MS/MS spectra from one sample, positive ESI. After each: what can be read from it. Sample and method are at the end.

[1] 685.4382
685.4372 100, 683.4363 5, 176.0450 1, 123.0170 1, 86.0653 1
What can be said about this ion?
Composition C42H63NaO4P+; not identified further. Another ion of the same compound would help confirm this. Elutes at 8.5 min.

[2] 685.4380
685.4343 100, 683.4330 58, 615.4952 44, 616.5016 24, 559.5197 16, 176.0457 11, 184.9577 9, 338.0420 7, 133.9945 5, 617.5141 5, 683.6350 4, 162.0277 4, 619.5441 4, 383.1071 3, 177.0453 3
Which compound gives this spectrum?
Ion formula probably C42H63NaO4P+. Another ion of the same compound would help confirm this. Much of the strong signal is not assigned to this ion. Elutes at 8.7 min.

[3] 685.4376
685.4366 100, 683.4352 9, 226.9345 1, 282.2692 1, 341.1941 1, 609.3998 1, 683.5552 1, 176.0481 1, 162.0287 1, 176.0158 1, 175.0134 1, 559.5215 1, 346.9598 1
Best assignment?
Composition C42H63NaO4P+; not identified further. Another ion of the same compound would help confirm this. Elutes at 8.5 min.

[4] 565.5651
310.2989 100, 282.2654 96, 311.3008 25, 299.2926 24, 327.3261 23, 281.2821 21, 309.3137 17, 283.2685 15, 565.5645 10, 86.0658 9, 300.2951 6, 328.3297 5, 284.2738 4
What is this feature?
Candidate ion formulas, none certain: C36H73N2O2+ (score 0.10, explains 44%). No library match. Elutes at 7.4 min.

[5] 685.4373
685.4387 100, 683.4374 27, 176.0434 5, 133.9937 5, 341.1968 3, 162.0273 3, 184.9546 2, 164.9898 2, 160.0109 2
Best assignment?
Ion formula probably C42H63NaO4P+. Another ion of the same compound would help confirm this. Elutes at 8.4 min.

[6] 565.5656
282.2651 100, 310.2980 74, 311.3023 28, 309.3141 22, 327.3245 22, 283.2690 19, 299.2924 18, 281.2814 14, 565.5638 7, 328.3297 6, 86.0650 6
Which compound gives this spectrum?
Candidate ion formulas, none certain: C36H73N2O2+ (score 0.10, explains 48%). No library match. Elutes at 7.4 min.

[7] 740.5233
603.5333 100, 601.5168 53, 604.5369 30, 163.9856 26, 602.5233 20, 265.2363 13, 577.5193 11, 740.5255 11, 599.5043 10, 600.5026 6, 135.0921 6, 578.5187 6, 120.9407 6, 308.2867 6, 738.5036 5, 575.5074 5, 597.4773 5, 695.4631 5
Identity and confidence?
Ion formula probably C41H75NO8P+. Elutes at 7.1 min.
Peaks: m/z 577.5193 C37H69O4+ | m/z 599.5043 C39H67O4+ | m/z 601.5168 C39H69O4+ | m/z 603.5333 C39H71O4+ | m/z 695.4631 C39H68O8P+ | m/z 740.5255 C41H75NO8P+ (precursor)

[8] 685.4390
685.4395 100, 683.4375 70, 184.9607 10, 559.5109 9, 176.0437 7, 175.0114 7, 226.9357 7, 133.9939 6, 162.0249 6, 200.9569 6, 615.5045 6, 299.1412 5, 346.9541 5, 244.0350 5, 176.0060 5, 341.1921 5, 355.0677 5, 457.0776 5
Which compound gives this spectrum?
Ion formula probably C42H63NaO4P+. Another ion of the same compound would help confirm this. Elutes at 8.8 min.

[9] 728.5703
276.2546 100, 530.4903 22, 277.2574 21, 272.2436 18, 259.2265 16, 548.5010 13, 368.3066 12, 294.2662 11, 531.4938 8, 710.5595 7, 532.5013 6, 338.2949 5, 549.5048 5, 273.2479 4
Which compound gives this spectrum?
Probably HexCer 35:2;O3, C41H77NO9, as [M+H]+. This scan alone may not settle the call. Elutes at 7.1 min.
Peaks: m/z 259.2265 C15H31O3+ | m/z 276.2546 C15H34NO3+ | m/z 368.3066 C26H40O+• | m/z 548.5010 C35H66NO3+ | m/z 710.5595 C41H76NO8+

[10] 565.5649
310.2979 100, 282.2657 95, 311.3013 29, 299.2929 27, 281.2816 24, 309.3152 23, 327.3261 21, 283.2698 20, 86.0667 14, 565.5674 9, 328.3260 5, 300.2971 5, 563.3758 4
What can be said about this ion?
Candidate ion formulas, none certain: C36H73N2O2+ (score 0.09, explains 53%). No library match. Elutes at 7.4 min.

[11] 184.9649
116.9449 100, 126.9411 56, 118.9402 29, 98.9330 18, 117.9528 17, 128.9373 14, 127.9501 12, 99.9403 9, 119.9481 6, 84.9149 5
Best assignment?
Likely inorganic or metal-containing ion. Elutes at 9.4 min.

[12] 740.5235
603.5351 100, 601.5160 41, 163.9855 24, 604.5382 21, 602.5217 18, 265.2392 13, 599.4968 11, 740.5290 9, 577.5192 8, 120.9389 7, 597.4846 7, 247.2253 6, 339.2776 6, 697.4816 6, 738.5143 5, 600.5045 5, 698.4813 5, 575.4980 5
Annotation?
Probably PE 36:4, C41H74NO8P, as [M+H]+. Elutes at 7.0 min.
Peaks: m/z 577.5192 C37H69O4+ | m/z 601.5160 C39H69O4+ | m/z 603.5351 C39H71O4+ | m/z 697.4816 C39H70O8P+ | m/z 740.5290 C41H75NO8P+ (precursor)

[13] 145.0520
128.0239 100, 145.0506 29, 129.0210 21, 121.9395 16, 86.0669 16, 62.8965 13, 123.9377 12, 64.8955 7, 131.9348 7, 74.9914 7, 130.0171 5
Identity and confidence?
Candidate ion formulas, none certain: C7H5N4+ (score 0.62, explains 25%). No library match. Elutes at 8.2 min.

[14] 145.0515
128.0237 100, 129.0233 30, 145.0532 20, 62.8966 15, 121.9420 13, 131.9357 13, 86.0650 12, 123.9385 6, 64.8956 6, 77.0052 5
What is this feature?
Precursor loses NH3 to 128.0237. Candidate ion formulas, none certain: C7H5N4+ (score 0.83, explains 27%). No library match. Elutes at 8.1 min.

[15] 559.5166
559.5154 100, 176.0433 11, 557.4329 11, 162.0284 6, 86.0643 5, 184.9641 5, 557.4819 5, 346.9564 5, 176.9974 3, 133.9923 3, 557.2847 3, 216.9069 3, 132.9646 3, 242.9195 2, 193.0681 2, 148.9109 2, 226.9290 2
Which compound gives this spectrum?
Likely inorganic or metal-containing ion. This scan alone may not settle the call. Elutes at 8.6 min.

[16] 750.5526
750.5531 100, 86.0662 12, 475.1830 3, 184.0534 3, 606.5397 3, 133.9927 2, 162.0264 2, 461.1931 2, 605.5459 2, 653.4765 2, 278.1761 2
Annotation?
Ion formula probably C43H76NO9+. This scan alone may not settle the call. Elutes at 7.2 min.

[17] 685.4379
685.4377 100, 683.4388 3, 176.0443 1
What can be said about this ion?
Composition C42H63NaO4P+; not identified further. Another ion of the same compound would help confirm this. Elutes at 8.5 min.

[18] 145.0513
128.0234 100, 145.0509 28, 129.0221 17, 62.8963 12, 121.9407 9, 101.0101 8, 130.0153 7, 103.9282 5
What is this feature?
Precursor loses NH3 to 128.0234. Candidate ion formulas, none certain: C7H5N4+ (score 0.91, explains 33%). The first would be C7H4N4 as [M+H]+. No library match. Elutes at 7.6 min.

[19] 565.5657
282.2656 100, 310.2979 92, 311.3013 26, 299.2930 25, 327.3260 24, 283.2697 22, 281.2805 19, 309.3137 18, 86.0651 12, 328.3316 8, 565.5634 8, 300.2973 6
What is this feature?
Candidate ion formulas, none certain: C36H73N2O2+ (score 0.12, explains 59%). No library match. Elutes at 7.3 min.

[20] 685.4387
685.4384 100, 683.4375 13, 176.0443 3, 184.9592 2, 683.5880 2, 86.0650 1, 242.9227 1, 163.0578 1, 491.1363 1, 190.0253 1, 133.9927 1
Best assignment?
Ion formula probably C42H63NaO4P+. Another ion of the same compound would help confirm this. Elutes at 8.4 min.

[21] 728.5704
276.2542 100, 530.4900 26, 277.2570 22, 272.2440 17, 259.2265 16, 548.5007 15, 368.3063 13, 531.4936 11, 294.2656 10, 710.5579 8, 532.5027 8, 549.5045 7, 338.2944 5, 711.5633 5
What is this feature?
Tentatively the lipid HexCer 35:2;O3 (C41H77NO9, [M+H]+). This scan alone may not settle the call. Elutes at 7.1 min.
Peaks: m/z 259.2265 C15H31O3+ | m/z 276.2542 C15H34NO3+ | m/z 368.3063 C26H40O+• | m/z 548.5007 C35H66NO3+ | m/z 710.5579 C41H76NO8+

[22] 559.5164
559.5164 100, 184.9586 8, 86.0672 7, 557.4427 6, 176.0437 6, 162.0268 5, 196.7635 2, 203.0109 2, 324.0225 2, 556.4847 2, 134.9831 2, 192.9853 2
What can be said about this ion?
Likely inorganic or metal-containing ion. This scan alone may not settle the call. Elutes at 8.6 min.

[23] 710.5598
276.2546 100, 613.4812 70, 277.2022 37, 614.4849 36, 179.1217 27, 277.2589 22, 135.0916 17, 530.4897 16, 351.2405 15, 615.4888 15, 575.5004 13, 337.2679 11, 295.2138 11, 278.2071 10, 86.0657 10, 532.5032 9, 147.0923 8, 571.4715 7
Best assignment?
Probably HexCer 35:3;O2, C41H75NO8, as [M+H]+. This scan alone may not settle the call. Elutes at 7.1 min.
Peaks: m/z 276.2546 C15H34NO3+ | m/z 277.2022 C14H29O5+ | m/z 295.2138 C17H29NO3+• | m/z 351.2405 C20H33NO4+• | m/z 575.5004 C37H67O4+ | m/z 613.4812 C39H65O5+

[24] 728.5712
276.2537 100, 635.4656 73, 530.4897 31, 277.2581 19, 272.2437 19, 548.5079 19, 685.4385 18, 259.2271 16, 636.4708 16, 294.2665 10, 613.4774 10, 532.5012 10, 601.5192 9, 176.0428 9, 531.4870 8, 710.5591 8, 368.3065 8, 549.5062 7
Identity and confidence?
Ion formula probably C41H78NO9+. This scan alone may not settle the call. Elutes at 7.2 min.

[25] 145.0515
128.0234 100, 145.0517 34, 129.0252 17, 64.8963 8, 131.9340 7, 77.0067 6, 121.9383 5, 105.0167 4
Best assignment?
Candidate ion formulas, none certain: C7H5N4+ (score 0.31, explains 0%). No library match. Elutes at 7.5 min.

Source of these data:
Organism or sample type: Leratiomyces ceres
Instrument: impact HD
Setting: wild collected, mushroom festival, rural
Extract: methanol
Material: mushroom fruiting body tissue
Title: Mount Pisgah Mushrooms 2019 Samples
Keywords: Mushrooms, Mount Pisgah
